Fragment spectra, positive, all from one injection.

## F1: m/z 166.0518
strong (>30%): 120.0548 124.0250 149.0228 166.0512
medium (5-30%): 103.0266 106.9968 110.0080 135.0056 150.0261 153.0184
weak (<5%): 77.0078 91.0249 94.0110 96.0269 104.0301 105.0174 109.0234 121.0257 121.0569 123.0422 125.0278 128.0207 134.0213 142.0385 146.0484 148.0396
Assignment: Likely metal adduct ion. Retention time: 17 s.

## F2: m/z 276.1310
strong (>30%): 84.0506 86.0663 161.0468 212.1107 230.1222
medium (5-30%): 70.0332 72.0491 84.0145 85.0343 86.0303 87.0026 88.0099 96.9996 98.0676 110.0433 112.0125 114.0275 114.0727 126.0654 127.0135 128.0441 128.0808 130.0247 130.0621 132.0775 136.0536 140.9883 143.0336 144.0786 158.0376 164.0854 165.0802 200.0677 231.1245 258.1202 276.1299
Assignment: Mass differences fit H2O to 258.1202. By mass alone: 126.0654 C5H8N3O+. Retention time: 23 s.

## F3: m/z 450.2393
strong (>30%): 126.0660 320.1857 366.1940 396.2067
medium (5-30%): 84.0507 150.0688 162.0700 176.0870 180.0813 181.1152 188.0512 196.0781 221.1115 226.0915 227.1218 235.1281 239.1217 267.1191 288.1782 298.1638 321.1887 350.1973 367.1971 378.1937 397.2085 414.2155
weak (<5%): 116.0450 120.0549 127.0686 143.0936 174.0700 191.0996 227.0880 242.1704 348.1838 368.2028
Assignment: Mass differences fit 3 H2O to 396.2067. By mass alone: 126.0660 C5H8N3O+. Retention time: 31 s.

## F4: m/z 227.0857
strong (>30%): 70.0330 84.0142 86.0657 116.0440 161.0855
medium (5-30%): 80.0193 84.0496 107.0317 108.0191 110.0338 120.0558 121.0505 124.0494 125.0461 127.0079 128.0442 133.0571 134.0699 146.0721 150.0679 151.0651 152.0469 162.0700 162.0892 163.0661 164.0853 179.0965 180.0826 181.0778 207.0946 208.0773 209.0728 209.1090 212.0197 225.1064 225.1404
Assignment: Mass differences fit C2H8NO4P to 86.0657. Retention time: 34 s.

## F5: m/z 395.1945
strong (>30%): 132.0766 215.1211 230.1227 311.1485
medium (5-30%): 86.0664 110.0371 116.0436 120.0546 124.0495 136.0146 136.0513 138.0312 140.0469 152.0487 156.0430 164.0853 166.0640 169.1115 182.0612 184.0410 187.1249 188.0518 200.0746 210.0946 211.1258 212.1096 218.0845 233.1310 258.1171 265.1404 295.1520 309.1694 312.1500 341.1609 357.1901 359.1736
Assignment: Mass differences fit 2 H2O to 359.1736, 3 H2O to 341.1609. Retention time: 37 s.

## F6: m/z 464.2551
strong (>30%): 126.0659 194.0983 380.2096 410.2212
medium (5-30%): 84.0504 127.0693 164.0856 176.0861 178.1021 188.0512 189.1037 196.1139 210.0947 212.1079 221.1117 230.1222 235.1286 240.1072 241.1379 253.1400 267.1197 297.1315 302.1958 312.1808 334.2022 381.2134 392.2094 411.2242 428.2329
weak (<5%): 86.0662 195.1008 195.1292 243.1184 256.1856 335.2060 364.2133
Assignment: Mass differences fit 3 H2O to 410.2212. By mass alone: 126.0659 C5H8N3O+. Retention time: 38 s.

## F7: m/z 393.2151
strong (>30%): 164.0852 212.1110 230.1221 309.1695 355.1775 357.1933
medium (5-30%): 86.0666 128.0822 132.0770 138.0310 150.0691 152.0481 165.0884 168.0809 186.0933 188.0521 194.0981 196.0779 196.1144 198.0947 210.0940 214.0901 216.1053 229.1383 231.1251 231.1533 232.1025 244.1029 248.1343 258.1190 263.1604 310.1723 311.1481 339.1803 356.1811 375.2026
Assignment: Mass differences fit H2O to 375.2026, 2 H2O to 357.1933. Retention time: 42 s.

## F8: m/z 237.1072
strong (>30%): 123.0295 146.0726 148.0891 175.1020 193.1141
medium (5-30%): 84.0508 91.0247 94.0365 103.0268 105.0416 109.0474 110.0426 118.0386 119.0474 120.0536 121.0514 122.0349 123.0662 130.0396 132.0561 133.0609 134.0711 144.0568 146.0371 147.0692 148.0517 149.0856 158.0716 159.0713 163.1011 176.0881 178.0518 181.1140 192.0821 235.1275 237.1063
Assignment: By mass alone: 130.0396 C7H4N3+. Retention time: 46 s.

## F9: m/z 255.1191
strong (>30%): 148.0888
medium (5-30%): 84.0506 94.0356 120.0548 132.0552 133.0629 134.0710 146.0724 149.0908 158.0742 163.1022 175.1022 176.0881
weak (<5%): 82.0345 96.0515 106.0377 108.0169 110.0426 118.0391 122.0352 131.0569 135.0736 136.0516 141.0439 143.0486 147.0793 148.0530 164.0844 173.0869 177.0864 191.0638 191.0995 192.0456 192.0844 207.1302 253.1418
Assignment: By mass alone: 120.0548 C6H6N3+. Retention time: 48 s.

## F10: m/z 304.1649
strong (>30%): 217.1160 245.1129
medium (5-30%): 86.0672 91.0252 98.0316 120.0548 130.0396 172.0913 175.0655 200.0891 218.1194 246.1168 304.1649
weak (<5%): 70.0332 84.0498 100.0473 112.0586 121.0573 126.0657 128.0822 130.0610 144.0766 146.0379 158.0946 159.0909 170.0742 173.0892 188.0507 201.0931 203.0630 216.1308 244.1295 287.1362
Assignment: Likely magnesium adduct ion: MgC14H29O3Cl+. Retention time: 52 s.

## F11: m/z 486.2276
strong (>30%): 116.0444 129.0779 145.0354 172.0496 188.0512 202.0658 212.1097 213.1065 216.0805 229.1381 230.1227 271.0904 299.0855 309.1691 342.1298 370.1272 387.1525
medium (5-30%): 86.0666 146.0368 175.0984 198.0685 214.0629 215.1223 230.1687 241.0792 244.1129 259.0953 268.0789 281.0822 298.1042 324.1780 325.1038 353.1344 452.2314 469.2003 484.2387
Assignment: Mass differences fit NH3 to 469.2003. Retention time: 53 s.

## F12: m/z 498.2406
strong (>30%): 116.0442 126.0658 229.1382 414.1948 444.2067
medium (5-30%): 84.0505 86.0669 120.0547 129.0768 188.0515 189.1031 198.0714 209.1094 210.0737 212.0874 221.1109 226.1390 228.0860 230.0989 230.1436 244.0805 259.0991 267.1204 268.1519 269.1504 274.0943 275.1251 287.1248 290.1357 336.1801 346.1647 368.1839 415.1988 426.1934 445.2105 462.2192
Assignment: Mass differences fit 3 H2O to 444.2067. By mass alone: 126.0658 C5H8N3O+, 120.0547 C6H6N3+. Retention time: 65 s.

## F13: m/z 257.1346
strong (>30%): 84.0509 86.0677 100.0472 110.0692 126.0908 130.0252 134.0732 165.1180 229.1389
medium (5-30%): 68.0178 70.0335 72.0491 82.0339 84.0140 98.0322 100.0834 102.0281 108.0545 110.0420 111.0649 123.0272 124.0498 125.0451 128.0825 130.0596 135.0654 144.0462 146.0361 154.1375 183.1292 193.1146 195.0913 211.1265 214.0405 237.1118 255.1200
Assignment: Mass differences fit CO to 229.1389. By mass alone: 124.0498 C5H6N3O+. Retention time: 71 s.

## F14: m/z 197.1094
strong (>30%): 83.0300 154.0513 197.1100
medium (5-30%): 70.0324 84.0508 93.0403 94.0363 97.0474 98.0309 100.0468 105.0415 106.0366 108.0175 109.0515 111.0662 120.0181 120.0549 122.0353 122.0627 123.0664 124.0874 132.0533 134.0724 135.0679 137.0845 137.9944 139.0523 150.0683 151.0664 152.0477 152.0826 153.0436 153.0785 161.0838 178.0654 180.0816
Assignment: Mass differences fit NH3 to 180.0816. Retention time: 79 s.

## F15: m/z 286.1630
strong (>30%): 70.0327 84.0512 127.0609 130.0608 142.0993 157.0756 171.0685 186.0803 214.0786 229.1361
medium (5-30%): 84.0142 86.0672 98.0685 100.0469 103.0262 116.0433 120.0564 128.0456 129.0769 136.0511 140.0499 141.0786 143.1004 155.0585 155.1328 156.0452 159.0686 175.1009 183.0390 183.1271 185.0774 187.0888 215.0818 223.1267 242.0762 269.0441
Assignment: Unknown. Retention time: 79 s.

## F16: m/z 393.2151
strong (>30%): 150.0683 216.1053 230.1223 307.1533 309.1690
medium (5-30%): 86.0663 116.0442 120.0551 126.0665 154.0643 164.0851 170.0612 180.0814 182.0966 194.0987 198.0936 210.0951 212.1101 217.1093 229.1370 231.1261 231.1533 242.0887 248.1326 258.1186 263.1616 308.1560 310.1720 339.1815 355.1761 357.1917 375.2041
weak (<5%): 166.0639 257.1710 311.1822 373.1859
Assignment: Mass differences fit 3 H2O to 339.1815. By mass alone: 120.0551 C6H6N3+. Retention time: 80 s.

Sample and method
Organism: Amycolatopsis sp. AA4
Acquired on: impact HD
Strain: AA4
Method: C18 reversed phase, positive ESI, Q-TOF (impact HD)
Genome: CP024894
Extract: 50% methanol in water
Medium: ISP2 agar
Time: 4 days
Project: Amycolatopsis sp AA4 - small dataset
Keywords: Amycolatopsis, Actinobacteria
